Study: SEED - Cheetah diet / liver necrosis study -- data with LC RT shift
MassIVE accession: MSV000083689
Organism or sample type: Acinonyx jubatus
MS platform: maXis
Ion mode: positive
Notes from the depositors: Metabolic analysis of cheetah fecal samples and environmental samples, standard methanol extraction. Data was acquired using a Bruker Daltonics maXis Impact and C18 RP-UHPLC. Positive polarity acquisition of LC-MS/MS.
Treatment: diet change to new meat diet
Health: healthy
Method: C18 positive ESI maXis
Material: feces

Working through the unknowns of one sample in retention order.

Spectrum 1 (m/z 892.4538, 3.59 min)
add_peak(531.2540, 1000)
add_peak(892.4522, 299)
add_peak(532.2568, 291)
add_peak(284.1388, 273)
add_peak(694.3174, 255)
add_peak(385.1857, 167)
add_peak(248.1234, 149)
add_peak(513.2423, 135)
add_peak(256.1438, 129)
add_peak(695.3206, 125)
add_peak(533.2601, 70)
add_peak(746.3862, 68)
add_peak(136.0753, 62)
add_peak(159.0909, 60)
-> [M+H]+ of C44H61N9O11; probably CC(C)C(N)C(=O)NC(C(=O)NC(Cc1ccc(O)cc1)C(=O)N1CCCC1C(=O)NC(Cc1c[nH]c2ccccc12)C(=O)NC(C(=O)NC(CCC(N)=O)C(=O)O)C(C)O)C(C)C or a near isomer.
Assigned peaks: 136.0753 C8H10NO+ | 159.0909 C10H11N2+ | 256.1438 C15H18N3O+ | 284.1388 C16H18N3O2+ | 892.4522 C44H62N9O11+ precursor
Possible structures for C44H61N9O11 [M+H]+ (probability): CC(C)C(N)C(=O)NC(C(=O)NC(Cc1ccc(O)cc1)C(=O)N1CCCC1C(=O)NC(Cc1c[nH]c2ccccc12)C(=O)NC(C(=O)NC(CCC(N)=O)C(=O)O)C(C)O)C(C)C (77%) | not listed (23%)

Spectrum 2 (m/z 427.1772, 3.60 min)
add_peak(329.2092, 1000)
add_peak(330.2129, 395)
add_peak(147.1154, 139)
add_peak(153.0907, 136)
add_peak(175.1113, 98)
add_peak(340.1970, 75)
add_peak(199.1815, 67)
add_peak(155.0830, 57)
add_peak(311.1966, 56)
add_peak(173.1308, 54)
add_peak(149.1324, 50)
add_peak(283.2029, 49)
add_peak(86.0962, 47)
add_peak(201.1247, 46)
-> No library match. Formula: undetermined. Low-mass fragments fit 149.1324 C11H17+, 147.1154 C11H15+.

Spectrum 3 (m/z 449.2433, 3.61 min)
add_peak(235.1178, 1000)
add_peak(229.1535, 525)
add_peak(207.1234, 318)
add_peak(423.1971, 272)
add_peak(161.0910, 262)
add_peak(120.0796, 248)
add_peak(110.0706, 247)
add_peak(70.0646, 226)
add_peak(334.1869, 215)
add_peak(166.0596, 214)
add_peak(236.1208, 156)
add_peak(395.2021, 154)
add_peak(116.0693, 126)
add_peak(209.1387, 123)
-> Likely magnesium adduct ion: MgC17H37N4O8+.

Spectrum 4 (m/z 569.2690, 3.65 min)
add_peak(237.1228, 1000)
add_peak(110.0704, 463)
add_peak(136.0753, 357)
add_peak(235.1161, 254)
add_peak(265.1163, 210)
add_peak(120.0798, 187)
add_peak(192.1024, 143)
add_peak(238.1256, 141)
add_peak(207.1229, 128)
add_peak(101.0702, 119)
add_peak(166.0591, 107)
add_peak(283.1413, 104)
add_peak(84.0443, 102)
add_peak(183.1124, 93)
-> C26H38N6NaO7+; most likely C26H38N6O7 as [M+Na]+. No structure assigned. Another ion of the same compound would help confirm this.
Assigned peaks: 84.0443 C4H6NO+ | 101.0702 C4H9N2O+ | 110.0704 C5H8N3+ | 120.0798 C8H10N+ | 136.0753 C8H10NO+ | 183.1124 C9H15N2O2+

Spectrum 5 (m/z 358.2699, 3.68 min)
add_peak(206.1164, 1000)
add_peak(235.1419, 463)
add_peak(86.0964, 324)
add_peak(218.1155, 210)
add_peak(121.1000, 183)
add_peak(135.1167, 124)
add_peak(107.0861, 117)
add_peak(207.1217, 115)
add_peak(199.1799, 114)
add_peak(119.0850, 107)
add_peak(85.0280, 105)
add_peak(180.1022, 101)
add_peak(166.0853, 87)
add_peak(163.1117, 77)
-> Best ion formula, uncertain: C18H36N3O4+.

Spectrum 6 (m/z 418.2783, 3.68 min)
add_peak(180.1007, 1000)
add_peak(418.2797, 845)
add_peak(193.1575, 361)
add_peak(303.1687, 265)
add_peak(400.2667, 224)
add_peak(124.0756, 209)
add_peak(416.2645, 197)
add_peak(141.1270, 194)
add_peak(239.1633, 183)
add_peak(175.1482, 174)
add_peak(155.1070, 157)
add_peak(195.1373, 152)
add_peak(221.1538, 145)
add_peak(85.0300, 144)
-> Best ion formula, uncertain: C21H40NO7+.
Assigned peaks: 124.0756 C7H10NO+ | 141.1270 C9H17O+ | 155.1070 C9H15O2+ | 175.1482 C13H19+ | 180.1007 C10H14NO2+ | 193.1575 C13H21O+ | 195.1373 C12H19O2+ | 221.1538 C14H21O2+ | 239.1633 C14H23O3+ | 400.2667 C21H38NO6+ loss of H2O | 418.2797 C21H40NO7+ precursor

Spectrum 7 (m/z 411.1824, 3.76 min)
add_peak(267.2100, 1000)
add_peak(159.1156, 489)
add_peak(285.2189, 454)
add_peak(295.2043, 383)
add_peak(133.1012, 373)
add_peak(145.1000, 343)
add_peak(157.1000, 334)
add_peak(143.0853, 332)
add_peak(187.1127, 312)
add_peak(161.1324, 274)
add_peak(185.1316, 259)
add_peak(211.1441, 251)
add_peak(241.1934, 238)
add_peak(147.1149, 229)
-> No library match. Formula: undetermined. Low-mass fragments fit 161.1324 C12H17+, 159.1156 C12H15+, 157.1000 C12H13+, 145.1000 C11H13+, 143.0853 C11H11+, 133.1012 C10H13+.

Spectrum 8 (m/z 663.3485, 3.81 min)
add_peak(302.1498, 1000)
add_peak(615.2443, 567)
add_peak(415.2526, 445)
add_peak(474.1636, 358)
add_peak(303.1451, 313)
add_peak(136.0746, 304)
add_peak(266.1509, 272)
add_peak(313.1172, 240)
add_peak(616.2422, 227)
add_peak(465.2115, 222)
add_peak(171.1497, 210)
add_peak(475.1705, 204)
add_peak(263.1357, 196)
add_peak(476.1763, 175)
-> Tentatively Tynorphin, CC(C)C(N)C(=O)NC(C(=O)NC(Cc1ccc(O)cc1)C(=O)N1CCCC1C(=O)NC(Cc1c[nH]c2ccccc12)C(=O)O)C(C)C or a related isomer (C35H46N6O7, [M+H]+). This scan alone may not settle the call.
Assigned peaks: 136.0746 C8H10NO+ | 302.1498 C16H20N3O3+ | 303.1451 C15H19N4O3+ | 415.2526 C19H35N4O6+ | 465.2115 C25H29N4O5+ | 474.1636 C26H24N3O6+ | 476.1763 C24H24N6O5+•
Possible structures for C35H46N6O7 [M+H]+ (probability): Tynorphin, CC(C)C(N)C(=O)NC(C(=O)NC(Cc1ccc(O)cc1)C(=O)N1CCCC1C(=O)NC(Cc1c[nH]c2ccccc12)C(=O)O)C(C)C (66%) | not listed (34%)

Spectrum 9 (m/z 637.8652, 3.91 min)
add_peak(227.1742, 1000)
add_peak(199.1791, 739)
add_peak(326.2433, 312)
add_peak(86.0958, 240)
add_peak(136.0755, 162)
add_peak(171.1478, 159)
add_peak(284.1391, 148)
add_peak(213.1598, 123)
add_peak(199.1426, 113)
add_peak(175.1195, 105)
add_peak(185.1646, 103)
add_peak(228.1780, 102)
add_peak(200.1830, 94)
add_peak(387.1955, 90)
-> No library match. Formula: undetermined. Low-mass fragments fit 136.0755 C8H10NO+, 86.0958 C5H12N+. Commonly read as 136.0755 (tyrosine immonium), 86.0958 (leucine or isoleucine immonium), though other structures fit.

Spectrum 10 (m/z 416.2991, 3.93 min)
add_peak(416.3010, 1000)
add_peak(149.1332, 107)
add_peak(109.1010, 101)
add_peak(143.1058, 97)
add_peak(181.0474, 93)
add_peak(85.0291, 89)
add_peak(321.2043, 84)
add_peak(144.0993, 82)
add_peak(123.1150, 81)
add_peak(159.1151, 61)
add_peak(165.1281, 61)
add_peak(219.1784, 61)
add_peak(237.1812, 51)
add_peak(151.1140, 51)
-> Best ion formula, uncertain: C22H42NO6+. This scan alone may not settle the call.

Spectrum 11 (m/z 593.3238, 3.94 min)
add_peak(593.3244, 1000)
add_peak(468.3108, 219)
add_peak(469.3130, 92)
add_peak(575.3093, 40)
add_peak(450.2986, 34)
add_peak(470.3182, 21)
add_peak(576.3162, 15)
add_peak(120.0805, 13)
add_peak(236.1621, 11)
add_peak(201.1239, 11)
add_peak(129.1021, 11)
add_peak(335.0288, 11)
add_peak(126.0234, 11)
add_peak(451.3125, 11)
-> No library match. Formula: undetermined. Low-mass fragments fit 129.1021 C6H13N2O+, 120.0805 C8H10N+.

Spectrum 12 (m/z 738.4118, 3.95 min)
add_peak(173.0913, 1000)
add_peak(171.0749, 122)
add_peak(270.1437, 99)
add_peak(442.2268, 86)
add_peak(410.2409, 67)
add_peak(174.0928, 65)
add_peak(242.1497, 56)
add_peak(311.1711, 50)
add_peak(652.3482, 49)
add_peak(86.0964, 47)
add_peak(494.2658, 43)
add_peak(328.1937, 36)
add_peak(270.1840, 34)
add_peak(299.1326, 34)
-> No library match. Formula: undetermined. Low-mass fragments fit 173.0913 C7H13N2O3+, 171.0749 C7H11N2O3+.

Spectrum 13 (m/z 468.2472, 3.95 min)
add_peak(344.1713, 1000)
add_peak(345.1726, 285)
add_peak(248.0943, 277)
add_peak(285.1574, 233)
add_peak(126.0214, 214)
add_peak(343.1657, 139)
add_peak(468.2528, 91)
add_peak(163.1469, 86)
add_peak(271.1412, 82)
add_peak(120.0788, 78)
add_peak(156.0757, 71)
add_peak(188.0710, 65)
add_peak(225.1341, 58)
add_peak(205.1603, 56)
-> Best ion formula, uncertain: C26H34N3O5+. Possibly formed in the source.
Assigned peaks: 156.0757 C6H10N3O2+ | 163.1469 C12H19+ | 188.0710 C11H10NO2+ | 248.0943 C16H12N2O+• | 285.1574 C17H21N2O2+ | 343.1657 C19H23N2O4+ | 344.1713 C19H24N2O4+• | 468.2528 C26H34N3O5+ precursor

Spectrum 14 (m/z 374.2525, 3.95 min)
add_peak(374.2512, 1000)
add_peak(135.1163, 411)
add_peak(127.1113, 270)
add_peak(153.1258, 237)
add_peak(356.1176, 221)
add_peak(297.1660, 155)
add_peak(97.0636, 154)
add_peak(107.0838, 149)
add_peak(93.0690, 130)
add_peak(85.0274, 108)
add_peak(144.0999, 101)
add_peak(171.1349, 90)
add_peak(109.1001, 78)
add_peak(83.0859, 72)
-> The ion is C19H36NO6+. This scan alone may not settle the call.
Assigned peaks: 83.0859 C6H11+ | 85.0274 C4H5O2+ | 93.0690 C7H9+ | 97.0636 C6H9O+ | 109.1001 C8H13+ | 127.1113 C8H15O+ | 135.1163 C10H15+ | 153.1258 C10H17O+ | 374.2512 C19H36NO6+ precursor

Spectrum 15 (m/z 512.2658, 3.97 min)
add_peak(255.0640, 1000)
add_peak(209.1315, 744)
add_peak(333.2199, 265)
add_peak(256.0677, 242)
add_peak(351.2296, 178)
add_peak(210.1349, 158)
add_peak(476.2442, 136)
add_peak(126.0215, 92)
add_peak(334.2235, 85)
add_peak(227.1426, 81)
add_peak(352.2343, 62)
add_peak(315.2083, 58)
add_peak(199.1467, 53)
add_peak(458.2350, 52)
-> C26H42NO7S+; most likely C26H41NO7S as [M+H]+. No structure assigned.
Assigned peaks: 126.0215 C2H8NO3S+ | 199.1467 C15H19+ | 209.1315 C16H17+ | 227.1426 C16H19O+ | 255.0640 C15H11O4+ | 315.2083 C24H27+ | 333.2199 C24H29O+ | 351.2296 C24H31O2+ | 458.2350 C26H36NO4S+ loss of 3 H2O | 476.2442 C26H38NO5S+ loss of 2 H2O
Possible structures for C26H41NO7S [M+H]+ (probability): CC(CCC(=O)NCCS(=O)(=O)O)C1CCC2C3C(O)CC4=CC(=O)CCC4(C)C3CC(O)C12C (in silico) (13%) | not listed (87%)

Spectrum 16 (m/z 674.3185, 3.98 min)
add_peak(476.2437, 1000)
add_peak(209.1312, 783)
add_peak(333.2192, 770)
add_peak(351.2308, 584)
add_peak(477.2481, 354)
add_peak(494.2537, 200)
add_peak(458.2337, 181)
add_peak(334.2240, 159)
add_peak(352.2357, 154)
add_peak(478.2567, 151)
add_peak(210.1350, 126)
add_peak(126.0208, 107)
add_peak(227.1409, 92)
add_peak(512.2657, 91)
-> Best ion formula, uncertain: C32H52NO12S+.
Assigned peaks: 126.0208 C2H8NO3S+ | 209.1312 C16H17+ | 227.1409 C16H19O+ | 333.2192 C24H29O+ | 351.2308 C24H31O2+ | 478.2567 C29H36NO5+ | 494.2537 C26H40NO6S+ | 512.2657 C26H42NO7S+
Possible structures for C32H51NO12S [M+H]+ (probability): CC(CCC(=O)NCCS(=O)(=O)O)C1CCC2C3C(O)CC4=CC(=O)CCC4(C)C3CC(OC3OC(CO)C(O)C(O)C3O)C12C (in silico) (8%) | CC(CCC(=O)NCCS(=O)(=O)O)C1CCC2C3C(OC4OC(CO)C(O)C(O)C4O)CC4=CC(=O)CCC4(C)C3CC(O)C12C (in silico) (4%) | not listed (88%)

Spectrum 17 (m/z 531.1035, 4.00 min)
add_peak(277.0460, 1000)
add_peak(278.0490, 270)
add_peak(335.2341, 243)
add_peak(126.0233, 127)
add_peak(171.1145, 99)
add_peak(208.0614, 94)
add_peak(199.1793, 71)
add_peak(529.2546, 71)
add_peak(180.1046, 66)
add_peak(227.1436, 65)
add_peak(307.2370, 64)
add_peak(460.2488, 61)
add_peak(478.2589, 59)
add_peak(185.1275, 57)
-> The ion is C30H20NaO8+. This scan alone may not settle the call.
Assigned peaks: 277.0460 C15H10NaO4+

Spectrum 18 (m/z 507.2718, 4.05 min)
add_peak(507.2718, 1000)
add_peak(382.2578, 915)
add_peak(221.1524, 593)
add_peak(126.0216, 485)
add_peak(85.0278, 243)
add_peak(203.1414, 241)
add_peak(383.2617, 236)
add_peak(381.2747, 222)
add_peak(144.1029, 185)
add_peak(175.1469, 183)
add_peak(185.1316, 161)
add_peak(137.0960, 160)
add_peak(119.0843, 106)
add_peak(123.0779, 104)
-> Best ion formula, uncertain: C23H43N2O8S+.
Assigned peaks: 85.0278 C4H5O2+ | 119.0843 C9H11+ | 126.0216 C2H8NO3S+ | 137.0960 C9H13O+ | 175.1469 C13H19+ | 185.1316 C14H17+ | 203.1414 C14H19O+ | 221.1524 C14H21O2+ | 382.2578 C21H36NO5+ | 507.2718 C23H43N2O8S+ precursor

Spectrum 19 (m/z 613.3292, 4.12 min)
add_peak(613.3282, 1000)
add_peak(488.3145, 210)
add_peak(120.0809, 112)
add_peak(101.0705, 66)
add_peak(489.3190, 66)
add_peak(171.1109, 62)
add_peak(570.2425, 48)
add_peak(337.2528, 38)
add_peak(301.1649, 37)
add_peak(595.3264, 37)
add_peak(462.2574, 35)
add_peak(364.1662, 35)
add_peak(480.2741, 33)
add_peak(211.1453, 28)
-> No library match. Formula: undetermined. Low-mass fragments fit 120.0809 C8H10N+, 101.0705 C4H9N2O+. Commonly read as 120.0809 (phenylalanine immonium), though other structures fit.

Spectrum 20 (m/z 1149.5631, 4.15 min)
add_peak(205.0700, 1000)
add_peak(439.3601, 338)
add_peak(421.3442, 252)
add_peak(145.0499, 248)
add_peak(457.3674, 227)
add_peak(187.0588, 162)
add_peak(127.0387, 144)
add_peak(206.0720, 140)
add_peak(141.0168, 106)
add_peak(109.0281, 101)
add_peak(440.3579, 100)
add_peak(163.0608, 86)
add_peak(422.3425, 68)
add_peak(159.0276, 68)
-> Tentatively CC(=O)OC1C(OC2OC(C)C(O)C(O)C2O)C(C)(C)CC2C3=CCC4C5(C)CCC(OC6OC(C(=O)O)C(O)C(OC7OC(CO)C(O)C7O)C6OC6OC(CO)C(O)C(O)C6O)C(C)(C)C5CCC4(C)C3(C)CC(O)C21CO or a related isomer (C55H88O25, [M+H]+).
Assigned peaks: 109.0281 C6H5O2+ | 127.0387 C6H7O3+ | 141.0168 C6H5O4+ | 145.0499 C6H9O4+ | 159.0276 C6H7O5+ | 187.0588 C8H11O5+ | 205.0700 C8H13O6+ | 421.3442 C30H45O+ | 457.3674 C30H49O3+

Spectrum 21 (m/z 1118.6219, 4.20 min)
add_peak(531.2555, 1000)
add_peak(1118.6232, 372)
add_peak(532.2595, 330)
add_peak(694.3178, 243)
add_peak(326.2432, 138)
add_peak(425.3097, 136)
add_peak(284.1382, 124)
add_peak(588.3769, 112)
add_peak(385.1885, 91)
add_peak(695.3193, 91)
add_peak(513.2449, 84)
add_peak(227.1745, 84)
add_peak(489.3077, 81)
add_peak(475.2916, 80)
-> Best ion formula, uncertain: C56H84N11O13+. Much of the strong signal is not assigned to this ion.

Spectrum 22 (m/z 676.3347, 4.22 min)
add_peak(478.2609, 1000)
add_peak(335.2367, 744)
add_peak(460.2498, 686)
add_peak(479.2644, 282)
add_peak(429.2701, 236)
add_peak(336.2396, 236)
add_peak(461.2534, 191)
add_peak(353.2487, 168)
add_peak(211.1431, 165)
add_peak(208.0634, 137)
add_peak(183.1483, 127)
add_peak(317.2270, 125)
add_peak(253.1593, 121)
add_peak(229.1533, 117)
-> C32H54NO12S+; most likely C32H53NO12S as [M+H]+. No structure assigned.
Assigned peaks: 208.0634 C7H14NO4S+ | 335.2367 C24H31O+ | 353.2487 C21H37O2S+

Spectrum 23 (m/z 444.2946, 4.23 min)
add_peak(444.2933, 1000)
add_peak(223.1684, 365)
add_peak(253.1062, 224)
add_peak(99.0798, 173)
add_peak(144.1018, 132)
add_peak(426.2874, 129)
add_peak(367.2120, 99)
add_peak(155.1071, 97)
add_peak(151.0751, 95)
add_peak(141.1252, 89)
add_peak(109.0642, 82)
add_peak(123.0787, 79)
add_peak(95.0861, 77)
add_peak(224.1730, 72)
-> Best ion formula, uncertain: C23H42NO7+.
Assigned peaks: 95.0861 C7H11+ | 99.0798 C6H11O+ | 109.0642 C7H9O+ | 144.1018 C7H14NO2+ | 151.0751 C9H11O2+ | 223.1684 C14H23O2+ | 367.2120 C20H31O6+ loss of C3H11NO

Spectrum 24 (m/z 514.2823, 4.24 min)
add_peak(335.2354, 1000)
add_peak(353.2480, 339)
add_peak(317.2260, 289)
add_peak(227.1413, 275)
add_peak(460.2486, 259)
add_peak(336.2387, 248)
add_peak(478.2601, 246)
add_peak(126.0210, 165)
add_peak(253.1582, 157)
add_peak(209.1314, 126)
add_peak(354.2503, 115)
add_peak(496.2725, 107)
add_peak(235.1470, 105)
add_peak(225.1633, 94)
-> Tentatively 7-oxo-taurodeoxycholate, CC(CCC(=O)NCCS(=O)(=O)O)C1CCC2C3C(=O)CC4CC(O)CCC4(C)C3CC(O)C12C (C26H43NO7S, [M+H]+).
Assigned peaks: 126.0210 C2H8NO3S+ | 209.1314 C16H17+ | 225.1633 C17H21+ | 227.1413 C16H19O+ | 235.1470 C18H19+ | 253.1582 C18H21O+ | 317.2260 C24H29+ | 335.2354 C24H31O+ | 460.2486 C26H38NO4S+ loss of 3 H2O | 478.2601 C26H40NO5S+ loss of 2 H2O | 496.2725 C26H42NO6S+ loss of H2O
Possible structures for C26H43NO7S [M+H]+ (probability): 7-oxo-taurodeoxycholate, CC(CCC(=O)NCCS(=O)(=O)O)C1CCC2C3C(=O)CC4CC(O)CCC4(C)C3CC(O)C12C (70%) | not listed (30%)

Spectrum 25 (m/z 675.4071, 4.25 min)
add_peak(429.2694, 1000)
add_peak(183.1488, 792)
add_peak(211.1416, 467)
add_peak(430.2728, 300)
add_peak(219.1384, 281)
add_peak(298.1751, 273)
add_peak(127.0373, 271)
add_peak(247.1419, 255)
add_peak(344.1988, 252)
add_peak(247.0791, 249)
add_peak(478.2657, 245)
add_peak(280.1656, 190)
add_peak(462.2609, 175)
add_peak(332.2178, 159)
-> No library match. Formula: undetermined.

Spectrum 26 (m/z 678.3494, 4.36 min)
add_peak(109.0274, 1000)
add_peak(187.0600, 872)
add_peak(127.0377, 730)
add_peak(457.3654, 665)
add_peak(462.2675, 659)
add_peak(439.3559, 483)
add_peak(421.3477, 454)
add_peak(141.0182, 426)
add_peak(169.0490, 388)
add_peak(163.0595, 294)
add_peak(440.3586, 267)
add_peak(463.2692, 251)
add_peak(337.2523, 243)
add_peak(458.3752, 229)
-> Tentatively CC(CCC(=O)NCCS(=O)(=O)O)C1CCC2C3C(O)CC4CC(OC5OC(CO)C(O)C(O)C5O)CCC4(C)C3CC(O)C12C or a related isomer (C32H55NO12S, [M+H]+). This scan alone may not settle the call.
Assigned peaks: 109.0274 C6H5O2+ | 127.0377 C6H7O3+ | 141.0182 C6H5O4+ | 163.0595 C6H11O5+ | 169.0490 C8H9O4+ | 187.0600 C8H11O5+ | 337.2523 C24H33O+ | 421.3477 C27H49OS+ | 439.3559 C30H47O2+ | 457.3654 C30H49O3+ | 462.2675 C22H40NO9+
Possible structures for C32H55NO12S [M+H]+ (probability): CC(CCC(=O)NCCS(=O)(=O)O)C1CCC2C3C(O)CC4CC(OC5OC(CO)C(O)C(O)C5O)CCC4(C)C3CC(O)C12C (31%) | not listed (69%)

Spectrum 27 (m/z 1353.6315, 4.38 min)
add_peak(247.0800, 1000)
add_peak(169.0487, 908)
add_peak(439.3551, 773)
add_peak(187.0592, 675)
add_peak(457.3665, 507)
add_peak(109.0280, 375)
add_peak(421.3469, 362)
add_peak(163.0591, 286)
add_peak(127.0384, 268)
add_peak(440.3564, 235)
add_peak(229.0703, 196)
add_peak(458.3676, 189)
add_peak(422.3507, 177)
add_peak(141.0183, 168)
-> Best ion formula, uncertain: C63H101O31+. Class: Organooxygen compounds.
Assigned peaks: 109.0280 C6H5O2+ | 127.0384 C6H7O3+ | 141.0183 C6H5O4+ | 163.0591 C6H11O5+ | 169.0487 C8H9O4+ | 187.0592 C8H11O5+ | 229.0703 C10H13O6+ | 247.0800 C10H15O7+ | 421.3469 C30H45O+ | 439.3551 C30H47O2+ | 457.3665 C30H49O3+

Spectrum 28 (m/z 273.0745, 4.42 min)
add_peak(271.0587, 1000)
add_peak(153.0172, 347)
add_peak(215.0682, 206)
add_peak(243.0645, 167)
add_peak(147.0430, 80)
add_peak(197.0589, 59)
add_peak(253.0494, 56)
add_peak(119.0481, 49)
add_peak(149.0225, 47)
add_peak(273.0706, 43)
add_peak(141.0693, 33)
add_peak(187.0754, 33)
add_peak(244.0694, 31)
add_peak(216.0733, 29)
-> C15H13O5+; most likely C15H12O5 as [M+H]+. No structure assigned.

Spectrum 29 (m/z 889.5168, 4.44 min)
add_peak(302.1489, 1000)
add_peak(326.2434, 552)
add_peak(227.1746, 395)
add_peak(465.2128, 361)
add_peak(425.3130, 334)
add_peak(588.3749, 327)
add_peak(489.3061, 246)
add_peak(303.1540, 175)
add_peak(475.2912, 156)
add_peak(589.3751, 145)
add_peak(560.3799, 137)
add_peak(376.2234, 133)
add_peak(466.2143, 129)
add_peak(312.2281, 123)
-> Tentatively CC(C)CC(N)C(=O)NC(CC(C)C)C(=O)NC(C(=O)NC(C(=O)NC(Cc1ccc(O)cc1)C(=O)N1CCCC1C(=O)NC(Cc1c[nH]c2ccccc12)C(=O)O)C(C)C)C(C)C or a related isomer (C47H68N8O9, [M+H]+).
Assigned peaks: 227.1746 C12H23N2O2+ | 302.1489 C16H20N3O3+ | 326.2434 C17H32N3O3+
Possible structures for C47H68N8O9 [M+H]+ (probability): CC(C)CC(N)C(=O)NC(CC(C)C)C(=O)NC(C(=O)NC(C(=O)NC(Cc1ccc(O)cc1)C(=O)N1CCCC1C(=O)NC(Cc1c[nH]c2ccccc12)C(=O)O)C(C)C)C(C)C (67%) | not listed (33%)
